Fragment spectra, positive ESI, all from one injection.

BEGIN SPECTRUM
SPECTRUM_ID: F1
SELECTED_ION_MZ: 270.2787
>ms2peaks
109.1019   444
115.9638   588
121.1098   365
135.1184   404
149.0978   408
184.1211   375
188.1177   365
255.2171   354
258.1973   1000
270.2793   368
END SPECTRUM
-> Formula: undetermined. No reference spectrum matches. Observed at 658 s.

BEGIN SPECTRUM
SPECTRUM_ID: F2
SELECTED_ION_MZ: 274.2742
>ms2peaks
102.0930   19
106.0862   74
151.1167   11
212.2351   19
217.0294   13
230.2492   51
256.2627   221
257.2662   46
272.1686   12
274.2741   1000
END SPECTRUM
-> Likely formula C16H35NO2 ([M+H]+, ion C16H36NO2+). Estimated probability 0.79. Observed at 598 s.
Peak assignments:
274.2741 C16H36NO2+ precursor
256.2627 C16H34NO+ loss of H2O
230.2492 C14H32NO+ loss of C2H4O
212.2351 C14H30N+ loss of C2H6O2
106.0862 C4H12NO2+
102.0930 C5H12NO+
Ranked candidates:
0.08 Palmitic acid, CCCCCCCCCCCCCCCC(=O)O as [M+NH4]+
0.04 Lauryldiethanolamine, CCCCCCCCCCCCN(CCO)CCO as [M+H]+
0.88 not listed

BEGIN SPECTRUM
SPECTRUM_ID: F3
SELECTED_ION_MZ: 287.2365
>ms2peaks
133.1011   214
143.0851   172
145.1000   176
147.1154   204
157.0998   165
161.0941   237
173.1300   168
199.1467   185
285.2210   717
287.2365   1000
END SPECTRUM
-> Ion formula C20H31O+; adduct and structure open. Estimated probability 1.00. Observed at 655 s.
Peak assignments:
287.2365 C20H31O+ precursor
199.1467 C15H19+ loss of C5H12O
157.0998 C12H13+
147.1154 C11H15+
145.1000 C11H13+
143.0851 C11H11+
133.1011 C10H13+

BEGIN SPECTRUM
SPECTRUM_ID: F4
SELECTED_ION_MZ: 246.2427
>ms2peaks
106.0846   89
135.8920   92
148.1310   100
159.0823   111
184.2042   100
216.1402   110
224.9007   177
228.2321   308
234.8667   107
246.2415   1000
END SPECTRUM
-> Ion formula probably C14H32NO2+. Observed at 827 s.

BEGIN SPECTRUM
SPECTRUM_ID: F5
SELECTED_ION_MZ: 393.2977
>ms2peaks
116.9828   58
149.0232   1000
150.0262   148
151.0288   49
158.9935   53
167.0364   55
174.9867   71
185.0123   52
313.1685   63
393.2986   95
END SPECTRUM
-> Ion formula probably C22H42NaO4+. A better scan would help confirm this. Observed at 663 s.

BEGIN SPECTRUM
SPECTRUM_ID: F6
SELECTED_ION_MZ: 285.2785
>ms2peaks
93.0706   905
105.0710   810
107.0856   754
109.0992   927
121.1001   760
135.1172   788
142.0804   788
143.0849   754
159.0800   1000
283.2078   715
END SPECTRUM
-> Ion formula probably C18H37O2+. A better scan would help confirm this. Some main peaks are unassigned, so the spectrum may be mixed. Observed at 647 s.

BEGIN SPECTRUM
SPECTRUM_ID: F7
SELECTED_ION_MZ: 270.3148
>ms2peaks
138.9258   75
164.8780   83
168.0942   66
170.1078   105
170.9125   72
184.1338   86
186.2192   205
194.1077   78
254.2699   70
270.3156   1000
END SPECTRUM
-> Ion formula probably C18H40N+. Observed at 853 s.

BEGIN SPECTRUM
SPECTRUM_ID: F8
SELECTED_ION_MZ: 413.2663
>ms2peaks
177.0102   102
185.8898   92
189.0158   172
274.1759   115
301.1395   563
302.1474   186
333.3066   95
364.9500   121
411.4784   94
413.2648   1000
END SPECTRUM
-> Ion formula probably C24H38NaO4+. Observed at 664 s.

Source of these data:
Acquired on: maXis
Sample: run type: blank
Data set: Cave Bacteria Metabolic Profiling
Keywords: Cave Bacteria
